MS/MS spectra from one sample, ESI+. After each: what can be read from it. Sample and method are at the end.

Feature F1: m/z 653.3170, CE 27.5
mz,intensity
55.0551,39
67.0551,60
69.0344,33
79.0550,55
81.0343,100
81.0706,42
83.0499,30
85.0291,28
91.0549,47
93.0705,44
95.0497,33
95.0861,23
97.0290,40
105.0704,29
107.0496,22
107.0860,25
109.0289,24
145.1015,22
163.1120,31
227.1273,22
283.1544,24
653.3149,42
Small ions: 163.1120 C11H15O+, 97.0290 C5H5O2+, 95.0497 C6H7O+, 93.0705 C7H9+, 91.0549 C7H7+.

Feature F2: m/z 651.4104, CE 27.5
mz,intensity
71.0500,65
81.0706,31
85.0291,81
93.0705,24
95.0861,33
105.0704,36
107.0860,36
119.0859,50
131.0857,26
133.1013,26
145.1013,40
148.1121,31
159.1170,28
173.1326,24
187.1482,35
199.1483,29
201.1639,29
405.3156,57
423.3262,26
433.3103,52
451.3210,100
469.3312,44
Peaks explained: 119.0859 C9H11+, 85.0291 C4H5O2+, 71.0500 C4H7O+. Ion C36H59O10+, likely [M+H]+ of C36H58O10; structure open.

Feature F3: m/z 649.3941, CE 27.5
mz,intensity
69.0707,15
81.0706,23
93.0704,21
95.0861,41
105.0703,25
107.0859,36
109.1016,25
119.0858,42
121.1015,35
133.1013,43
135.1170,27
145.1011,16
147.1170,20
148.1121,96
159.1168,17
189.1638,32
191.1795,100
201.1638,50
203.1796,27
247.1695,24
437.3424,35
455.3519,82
Main product ions: 455.3519 C30H47O3+, 201.1638 C15H21+, 191.1795 C14H23+. [M+H]+ of C36H56O10; a weak lead is CC1(C)CC(O)C2(C(=O)O)CCC3(C)C(=CCC4C5(C)CCC(OC6OC(C(=O)O)C(O)C(O)C6O)C(C)(C)C5CCC43C)C2C1 or something close to it.

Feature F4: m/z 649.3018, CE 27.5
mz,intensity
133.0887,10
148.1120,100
Small ions: 148.1120 C10H14N+. Tentative formulas, best first: C38H41N4O6+ (100% of fragment height).

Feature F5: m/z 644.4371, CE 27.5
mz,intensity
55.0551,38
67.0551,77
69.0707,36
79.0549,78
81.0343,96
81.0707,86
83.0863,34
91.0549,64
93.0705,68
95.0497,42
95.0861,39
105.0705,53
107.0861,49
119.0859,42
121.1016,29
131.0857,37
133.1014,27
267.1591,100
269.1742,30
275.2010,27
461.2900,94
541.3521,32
Small ions: 107.0861 C8H11+, 105.0705 C8H9+, 95.0497 C6H7O+, 93.0705 C7H9+, 91.0549 C7H7+.

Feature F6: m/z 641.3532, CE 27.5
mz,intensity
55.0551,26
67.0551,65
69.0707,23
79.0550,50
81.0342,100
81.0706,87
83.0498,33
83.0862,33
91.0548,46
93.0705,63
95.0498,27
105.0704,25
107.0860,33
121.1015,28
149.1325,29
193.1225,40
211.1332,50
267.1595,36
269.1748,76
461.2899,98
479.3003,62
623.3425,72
Precursor loses C6H10O5 to 479.3003, C6H12O6 to 461.2899. Ion formula probably C33H53O12+.

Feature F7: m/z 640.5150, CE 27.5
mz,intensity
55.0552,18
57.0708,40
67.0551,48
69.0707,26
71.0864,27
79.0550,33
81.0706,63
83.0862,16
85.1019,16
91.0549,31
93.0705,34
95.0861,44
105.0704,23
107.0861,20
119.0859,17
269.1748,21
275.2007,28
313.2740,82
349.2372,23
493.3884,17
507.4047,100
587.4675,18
Fragment formulas: 507.4047 C31H55O5+, 313.2740 C19H37O3+, 81.0706 C6H9+. Ion C37H70NO7+, likely [M+NH4]+ of C37H66O7; structure open.

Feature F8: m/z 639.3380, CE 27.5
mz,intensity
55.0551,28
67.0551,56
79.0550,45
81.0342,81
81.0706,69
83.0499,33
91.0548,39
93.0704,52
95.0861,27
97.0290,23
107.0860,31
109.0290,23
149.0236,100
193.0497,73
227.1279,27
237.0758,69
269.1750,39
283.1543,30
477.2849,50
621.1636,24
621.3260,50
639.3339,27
Precursor loses C6H10O5 to 477.2849. Main product ions: 237.0758 C12H13O5+, 193.0497 C10H9O4+, 149.0236 C8H5O3+, 81.0342 C5H5O+. Ion formula probably C33H51O12+.

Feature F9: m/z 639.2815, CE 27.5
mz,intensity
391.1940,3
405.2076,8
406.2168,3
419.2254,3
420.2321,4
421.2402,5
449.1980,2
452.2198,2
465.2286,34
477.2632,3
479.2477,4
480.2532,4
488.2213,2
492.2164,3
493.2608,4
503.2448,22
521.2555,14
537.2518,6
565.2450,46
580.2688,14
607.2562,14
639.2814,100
Precursor loses CH4O to 607.2562. Peaks explained: 607.2562 C35H35N4O6+, 565.2450 C33H33N4O5+, 537.2518 C32H33N4O4+, 452.2198 C25H30N3O5+, 421.2402 C28H29N4+, 406.2168 C29H28NO+. Ion formula probably C36H39N4O7+.

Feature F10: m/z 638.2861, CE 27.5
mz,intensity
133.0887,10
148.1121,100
Small ions: 148.1121 C10H14N+. Tentative formulas, best first: C37H40N3O7+ (100% of fragment height).

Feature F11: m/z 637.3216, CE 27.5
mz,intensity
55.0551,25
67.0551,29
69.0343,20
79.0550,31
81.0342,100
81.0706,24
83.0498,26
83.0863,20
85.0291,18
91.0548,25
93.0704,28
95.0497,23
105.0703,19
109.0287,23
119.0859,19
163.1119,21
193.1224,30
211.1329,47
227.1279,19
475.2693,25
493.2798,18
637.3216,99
Precursor loses C6H10O5 to 475.2693. Fragments: 211.1329 C12H19O3+, 193.1224 C12H17O2+, 93.0704 C7H9+, 81.0342 C5H5O+, 79.0550 C6H7+, 67.0551 C5H7+. Ion formula probably C33H49O12+.

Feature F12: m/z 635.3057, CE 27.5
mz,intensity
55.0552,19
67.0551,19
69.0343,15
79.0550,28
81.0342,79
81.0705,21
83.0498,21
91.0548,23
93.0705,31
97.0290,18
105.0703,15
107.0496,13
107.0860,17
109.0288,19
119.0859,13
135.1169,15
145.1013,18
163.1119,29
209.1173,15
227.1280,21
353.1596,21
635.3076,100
Small ions: 163.1119 C11H15O+, 93.0705 C7H9+, 91.0548 C7H7+, 83.0498 C5H7O+, 81.0705 C6H9+.

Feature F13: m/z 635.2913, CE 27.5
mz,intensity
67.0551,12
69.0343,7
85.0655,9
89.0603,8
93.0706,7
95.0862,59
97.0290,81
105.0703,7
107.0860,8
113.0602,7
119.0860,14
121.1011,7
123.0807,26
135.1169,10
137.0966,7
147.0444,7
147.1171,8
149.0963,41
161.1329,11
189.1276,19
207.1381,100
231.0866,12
Tentative formulas, best first: C29H47O15+ (96% of fragment height). The first would be C29H46O15 as [M+H]+. Assuming C29H47O15+: main product ions: 207.1381 C13H19O2+, 149.0963 C10H13O+, 97.0290 C5H5O2+, 95.0862 C7H11+.

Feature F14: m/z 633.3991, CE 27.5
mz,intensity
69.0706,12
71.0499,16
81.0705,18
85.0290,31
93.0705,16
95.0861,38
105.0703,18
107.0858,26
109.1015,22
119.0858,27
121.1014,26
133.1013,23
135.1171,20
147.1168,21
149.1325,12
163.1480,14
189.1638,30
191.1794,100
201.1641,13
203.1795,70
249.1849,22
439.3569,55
Fragments: 203.1795 C15H23+, 191.1794 C14H23+. [M+H]+ of C36H56O9; a weak lead is Calenduloside E, CC1(C)CCC2(C(=O)O)CCC3(C)C(=CCC4C5(C)CCC(OC6OC(C(=O)O)C(O)C(O)C6O)C(C)(C)C5CCC43C)C2C1 or something close to it.
Chance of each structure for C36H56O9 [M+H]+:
- 58% Calenduloside E, CC1(C)CCC2(C(=O)O)CCC3(C)C(=CCC4C5(C)CCC(OC6OC(C(=O)O)C(O)C(O)C6O)C(C)(C)C5CCC43C)C2C1
- 17% CC1CCC2(C(=O)O)CCC3(C)C(=CCC4C5(C)CCC(OC(=O)C(O)C(O)C(O)C(O)C=O)C(C)(C)C5CCC43C)C2C1C
- 25% something else

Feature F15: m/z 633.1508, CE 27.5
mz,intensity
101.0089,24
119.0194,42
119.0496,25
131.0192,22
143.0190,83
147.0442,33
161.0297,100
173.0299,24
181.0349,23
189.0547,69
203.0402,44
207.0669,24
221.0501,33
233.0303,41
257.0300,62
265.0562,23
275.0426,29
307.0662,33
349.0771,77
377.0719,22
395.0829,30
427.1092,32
Not annotated.

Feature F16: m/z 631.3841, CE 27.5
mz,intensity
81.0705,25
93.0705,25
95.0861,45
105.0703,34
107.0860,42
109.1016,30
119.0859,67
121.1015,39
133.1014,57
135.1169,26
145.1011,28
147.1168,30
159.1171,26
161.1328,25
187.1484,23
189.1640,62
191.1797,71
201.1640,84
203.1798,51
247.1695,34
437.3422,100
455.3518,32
Precursor loses C6H8O6 to 455.3518. Assigned ions: 437.3422 C30H45O2+, 201.1640 C15H21+, 191.1797 C14H23+, 189.1640 C14H21+, 133.1014 C10H13+, 119.0859 C9H11+. [M+H-H2O]+ of C36H56O10; a weak lead is CC1(C)CC(O)C2(C(=O)O)CCC3(C)C(=CCC4C5(C)CCC(OC6OC(C(=O)O)C(O)C(O)C6O)C(C)(C)C5CCC43C)C2C1 or something close to it.

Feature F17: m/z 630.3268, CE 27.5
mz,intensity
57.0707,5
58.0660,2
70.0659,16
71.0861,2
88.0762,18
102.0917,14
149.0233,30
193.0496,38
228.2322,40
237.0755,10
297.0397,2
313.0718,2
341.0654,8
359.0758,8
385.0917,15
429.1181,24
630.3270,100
Small ions: 149.0233 C8H5O3+, 102.0917 C5H12NO+, 88.0762 C4H10NO+.

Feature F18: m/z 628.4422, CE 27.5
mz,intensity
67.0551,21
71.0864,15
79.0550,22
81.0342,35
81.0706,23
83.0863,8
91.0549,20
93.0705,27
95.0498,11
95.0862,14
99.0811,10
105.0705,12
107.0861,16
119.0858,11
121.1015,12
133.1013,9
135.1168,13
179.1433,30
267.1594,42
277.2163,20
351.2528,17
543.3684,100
Main product ions: 543.3684 C33H51O6+, 267.1594 C15H23O4+, 179.1433 C12H19O+, 81.0342 C5H5O+. Ion formula probably C34H62NO9+.

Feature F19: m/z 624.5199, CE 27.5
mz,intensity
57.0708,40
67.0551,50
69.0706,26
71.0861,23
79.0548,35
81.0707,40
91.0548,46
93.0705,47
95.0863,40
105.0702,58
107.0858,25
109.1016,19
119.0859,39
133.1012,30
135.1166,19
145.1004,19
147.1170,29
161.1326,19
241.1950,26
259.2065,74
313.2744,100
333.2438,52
Fragment formulas: 313.2744 C19H37O3+, 259.2065 C18H27O+. Ion formula probably C37H70NO6+.

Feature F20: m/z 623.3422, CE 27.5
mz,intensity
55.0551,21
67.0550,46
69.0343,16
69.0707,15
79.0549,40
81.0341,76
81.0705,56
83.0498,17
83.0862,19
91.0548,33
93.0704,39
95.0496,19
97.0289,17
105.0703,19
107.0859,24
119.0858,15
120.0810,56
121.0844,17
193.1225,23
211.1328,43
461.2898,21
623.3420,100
Precursor loses C6H10O5 to 461.2898. Small ions: 120.0810 C8H10N+, 93.0704 C7H9+, 81.0705 C6H9+, 81.0341 C5H5O+, 79.0549 C6H7+.

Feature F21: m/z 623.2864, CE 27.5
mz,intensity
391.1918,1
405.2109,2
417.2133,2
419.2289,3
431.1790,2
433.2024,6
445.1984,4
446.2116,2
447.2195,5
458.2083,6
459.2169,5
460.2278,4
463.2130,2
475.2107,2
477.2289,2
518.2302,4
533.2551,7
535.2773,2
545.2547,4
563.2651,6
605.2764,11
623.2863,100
Precursor loses H2O to 605.2764, C6H10O4 to 477.2289. Peaks explained: 605.2764 C36H37N4O5+, 563.2651 C34H35N4O4+, 533.2551 C33H33N4O3+, 458.2083 C27H28N3O4+. Ion formula probably C36H39N4O6+.

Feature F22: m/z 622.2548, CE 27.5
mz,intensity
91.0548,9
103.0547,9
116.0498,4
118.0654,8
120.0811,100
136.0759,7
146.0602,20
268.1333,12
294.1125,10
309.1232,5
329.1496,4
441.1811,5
Small ions: 136.0759 C8H10NO+, 120.0811 C8H10N+, 118.0654 C8H8N+, 103.0547 C8H7+, 91.0548 C7H7+. Tentative formulas, best first: C36H36N3O7+ (100% of fragment height).

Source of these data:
Source given for the study: Gardenia jasminoides
Acquired on: Q Exactive
Study: Reference metabolome of Gardenia jasminoides, several tissues, redundant spectra removed
